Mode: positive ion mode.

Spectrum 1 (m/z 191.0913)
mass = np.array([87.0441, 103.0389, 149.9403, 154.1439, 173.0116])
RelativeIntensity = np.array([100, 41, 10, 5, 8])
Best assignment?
Ion formula probably C8H15O5+. Estimated probability 0.73. Retention time: 29 s.
Possible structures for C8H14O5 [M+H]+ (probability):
Diethylene glycol diacetate, CC(=O)OCCOCCOC(C)=O (0.13)
none of these (0.87)
Fragment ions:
103.0389: C4H7O3+ (loss of C4H8O2)
87.0441: C4H7O2+

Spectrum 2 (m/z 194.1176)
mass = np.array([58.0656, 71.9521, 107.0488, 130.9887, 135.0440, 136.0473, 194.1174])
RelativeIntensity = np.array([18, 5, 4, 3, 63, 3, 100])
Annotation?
Tentatively (4-carboxyphenyl)methyl-trimethylazanium, C[N+](C)(C)Cc1ccc(C(=O)O)cc1 or a related isomer (C11H16NO2, [M]+). Estimated probability 0.52. Retention time: 68 s.
Possible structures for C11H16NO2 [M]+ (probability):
(4-carboxyphenyl)methyl-trimethylazanium, C[N+](C)(C)Cc1ccc(C(=O)O)cc1 (0.39)
(3-carboxyphenyl)methyl-trimethylazanium, C[N+](C)(C)Cc1cccc(C(=O)O)c1 (0.06)
none of these (0.55)
Fragment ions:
194.1174: C11H16NO2+ precursor
135.0440: C8H7O2+ (loss of C3H9N)
107.0488: C7H7O+ (loss of C4H9NO)
58.0656: C3H8N+

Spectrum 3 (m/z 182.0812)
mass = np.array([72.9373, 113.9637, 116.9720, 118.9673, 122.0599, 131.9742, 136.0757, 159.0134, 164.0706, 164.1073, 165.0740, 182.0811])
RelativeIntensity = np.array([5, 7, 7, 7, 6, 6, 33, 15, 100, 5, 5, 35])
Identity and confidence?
Ion C9H12NO3+, likely [M+H]+ of C9H11NO3; structure open. Estimated probability 0.84. Retention time: 22 s.
Possible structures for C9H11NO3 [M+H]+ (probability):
Tyrosine, NC(Cc1ccc(O)cc1)C(=O)O (0.13)
none of these (0.87)
Fragment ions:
182.0811: C9H12NO3+ precursor
164.0706: C9H10NO2+ (loss of H2O)
136.0757: C8H10NO+ (loss of CH2O2)
122.0599: C7H8NO+ (loss of C2H4O2)

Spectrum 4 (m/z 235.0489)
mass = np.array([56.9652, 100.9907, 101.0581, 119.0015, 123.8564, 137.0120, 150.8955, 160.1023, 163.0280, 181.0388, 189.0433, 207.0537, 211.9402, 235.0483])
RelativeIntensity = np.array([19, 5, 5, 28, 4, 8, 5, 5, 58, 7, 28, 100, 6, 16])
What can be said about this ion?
Likely metal adduct ion. Estimated probability 0.90. Retention time: 24 s.

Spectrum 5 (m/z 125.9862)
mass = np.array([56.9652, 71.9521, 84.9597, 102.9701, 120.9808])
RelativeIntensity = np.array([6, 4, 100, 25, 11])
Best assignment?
Likely calcium adduct ion: CaC3H4NO2+. Estimated probability 0.65. Retention time: 64 s.

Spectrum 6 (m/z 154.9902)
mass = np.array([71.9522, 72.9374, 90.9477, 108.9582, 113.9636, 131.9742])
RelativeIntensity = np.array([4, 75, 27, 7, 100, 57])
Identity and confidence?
Likely inorganic or metal-containing ion. Estimated probability 0.80. Retention time: 69 s.

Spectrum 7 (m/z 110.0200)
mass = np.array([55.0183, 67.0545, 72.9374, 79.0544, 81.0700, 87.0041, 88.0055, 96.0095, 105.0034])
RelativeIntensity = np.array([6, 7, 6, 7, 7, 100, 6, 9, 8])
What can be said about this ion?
Likely magnesium adduct ion: MgC2H4N3O+. This scan alone may not settle the call. Estimated probability 0.90. Retention time: 41 s.

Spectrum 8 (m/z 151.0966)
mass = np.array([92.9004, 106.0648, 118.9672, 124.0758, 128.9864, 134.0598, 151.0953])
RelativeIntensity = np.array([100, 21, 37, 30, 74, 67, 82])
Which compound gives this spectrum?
Ion formula probably C6H15O4+. Retention time: 23 s.

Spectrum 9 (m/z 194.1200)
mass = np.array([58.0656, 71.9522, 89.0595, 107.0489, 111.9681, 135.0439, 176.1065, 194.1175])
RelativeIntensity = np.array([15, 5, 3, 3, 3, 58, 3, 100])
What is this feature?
Ion C11H16NO2+, likely [M+H]+ of C11H15NO2; structure open. Estimated probability 0.86. Retention time: 38 s.
Possible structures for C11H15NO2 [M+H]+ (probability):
Butyl 4-aminobenzoate, CCCCOC(=O)c1ccc(N)cc1 (0.17)
pentyl pyridine-4-carboxylate, CCCCCOC(=O)c1ccncc1 (0.04)
none of these (0.79)
Fragment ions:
194.1175: C11H16NO2+ precursor
176.1065: C11H14NO+ (loss of H2O)
135.0439: C8H7O2+ (loss of C3H9N)
107.0489: C7H7O+ (loss of C4H9NO)
58.0656: C3H8N+

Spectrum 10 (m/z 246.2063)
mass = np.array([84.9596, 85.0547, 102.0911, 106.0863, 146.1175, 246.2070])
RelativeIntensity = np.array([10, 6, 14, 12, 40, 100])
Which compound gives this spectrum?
Ion C13H28NO3+, likely [M+H]+ of C13H27NO3; structure open. Estimated probability 0.89. Retention time: 25 s.
Possible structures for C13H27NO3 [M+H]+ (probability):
CC(C)(O)CON1C(C)(C)CC(O)CC1(C)C (0.08)
CC(O)C1C(O)CC(C)(C)N(CCO)C1(C)C (0.06)
none of these (0.86)
Fragment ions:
246.2070: C13H28NO3+ precursor
146.1175: C7H16NO2+
106.0863: C4H12NO2+
102.0911: C5H12NO+

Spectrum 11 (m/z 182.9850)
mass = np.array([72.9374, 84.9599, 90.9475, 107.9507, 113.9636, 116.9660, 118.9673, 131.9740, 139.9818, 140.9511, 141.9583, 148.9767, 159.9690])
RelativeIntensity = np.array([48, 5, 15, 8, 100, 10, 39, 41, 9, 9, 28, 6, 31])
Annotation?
Likely inorganic or metal-containing ion. Estimated probability 0.80. Retention time: 34 s.

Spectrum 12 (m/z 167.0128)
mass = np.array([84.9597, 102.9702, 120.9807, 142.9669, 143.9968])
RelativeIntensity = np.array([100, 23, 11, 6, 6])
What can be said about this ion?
Likely inorganic or metal-containing ion. Estimated probability 0.80. Retention time: 34 s.

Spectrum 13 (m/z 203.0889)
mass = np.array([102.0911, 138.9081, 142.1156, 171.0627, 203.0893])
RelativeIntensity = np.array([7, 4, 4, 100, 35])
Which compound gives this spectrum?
Ion formula probably C7H16NaO5+. Estimated probability 0.78. Retention time: 27 s.
Fragment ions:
203.0893: C7H16NaO5+ precursor
171.0627: C6H12NaO4+ (loss of CH4O)

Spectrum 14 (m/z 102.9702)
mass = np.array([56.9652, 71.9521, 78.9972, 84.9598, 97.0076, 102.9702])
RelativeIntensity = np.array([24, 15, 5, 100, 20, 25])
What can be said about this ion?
Likely inorganic or metal-containing ion. Estimated probability 0.80. Retention time: 59 s.

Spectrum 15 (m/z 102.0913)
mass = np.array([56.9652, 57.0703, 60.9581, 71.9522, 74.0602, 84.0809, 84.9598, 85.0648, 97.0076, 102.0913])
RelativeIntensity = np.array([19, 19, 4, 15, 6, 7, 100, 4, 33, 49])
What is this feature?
Composition C5H12NO+; not identified further. Some main peaks are unassigned, so the spectrum may be mixed. Retention time: 43 s.

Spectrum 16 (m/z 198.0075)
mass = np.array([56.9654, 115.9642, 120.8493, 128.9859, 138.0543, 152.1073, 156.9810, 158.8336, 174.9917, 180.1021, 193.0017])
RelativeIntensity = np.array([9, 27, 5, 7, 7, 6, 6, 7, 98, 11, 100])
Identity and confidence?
Likely metal adduct ion. Estimated probability 0.62. Retention time: 22 s.

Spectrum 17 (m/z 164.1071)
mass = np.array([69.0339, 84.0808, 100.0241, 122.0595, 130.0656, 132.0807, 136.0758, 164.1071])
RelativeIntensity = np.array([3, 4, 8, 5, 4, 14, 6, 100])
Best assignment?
Ion C10H14NO+, likely [M+H]+ of C10H13NO; structure open. Estimated probability 0.88. Retention time: 30 s.
Possible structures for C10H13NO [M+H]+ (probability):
OCc1ccnc2c1CCCC2 (in silico) (0.07)
6-methoxy-1,2,3,4-tetrahydroquinoline, COc1ccc2c(c1)CCCN2 (0.06)
5-methoxy-3-methyl-4,5-dihydro-1H-indole, COC1C=Cc2[nH]cc(C)c2C1 (0.04)
none of these (0.83)
Fragment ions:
164.1071: C10H14NO+ precursor
136.0758: C8H10NO+ (loss of C2H4)
132.0807: C9H10N+ (loss of CH4O)
130.0656: C9H8N+ (loss of CH6O)
122.0595: C7H8NO+ (loss of C3H6)
84.0808: C5H10N+ (loss of C5H4O)
69.0339: C4H5O+ (loss of C6H9N)

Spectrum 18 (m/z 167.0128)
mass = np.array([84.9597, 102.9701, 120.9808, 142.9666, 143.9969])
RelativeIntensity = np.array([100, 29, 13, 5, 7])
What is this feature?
Likely inorganic or metal-containing ion. Estimated probability 0.80. Retention time: 65 s.

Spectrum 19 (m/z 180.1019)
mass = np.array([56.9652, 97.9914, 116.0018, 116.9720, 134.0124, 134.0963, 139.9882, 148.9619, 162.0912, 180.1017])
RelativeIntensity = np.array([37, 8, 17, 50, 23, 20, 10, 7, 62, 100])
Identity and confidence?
Tentatively fusaric acid, CCCCc1ccc(C(=O)O)nc1 (C10H13NO2, [M+H]+). Retention time: 25 s.

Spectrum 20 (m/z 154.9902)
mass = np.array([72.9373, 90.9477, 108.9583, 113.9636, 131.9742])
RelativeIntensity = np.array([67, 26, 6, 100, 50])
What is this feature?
Likely inorganic or metal-containing ion. Estimated probability 0.80. Retention time: 39 s.

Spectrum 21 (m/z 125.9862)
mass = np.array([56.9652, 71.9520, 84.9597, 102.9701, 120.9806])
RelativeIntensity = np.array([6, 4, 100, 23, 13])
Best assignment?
Likely calcium adduct ion: CaC3H4NO2+. Estimated probability 0.65. Retention time: 34 s.

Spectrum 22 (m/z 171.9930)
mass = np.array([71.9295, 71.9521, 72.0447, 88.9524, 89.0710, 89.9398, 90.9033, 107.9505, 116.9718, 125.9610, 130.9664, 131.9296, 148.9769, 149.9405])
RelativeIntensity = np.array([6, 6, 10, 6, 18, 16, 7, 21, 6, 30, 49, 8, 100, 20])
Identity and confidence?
Likely inorganic or metal-containing ion. Estimated probability 0.80. Retention time: 38 s.

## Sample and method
Mass spectrometer: Q Exactive
Study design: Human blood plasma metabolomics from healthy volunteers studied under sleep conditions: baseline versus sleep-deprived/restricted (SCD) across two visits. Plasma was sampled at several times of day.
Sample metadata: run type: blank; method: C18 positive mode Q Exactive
Dataset: ONR Primary - Human-Plasma
Keywords: GNPS, metabolomics, sleep, humans
Repository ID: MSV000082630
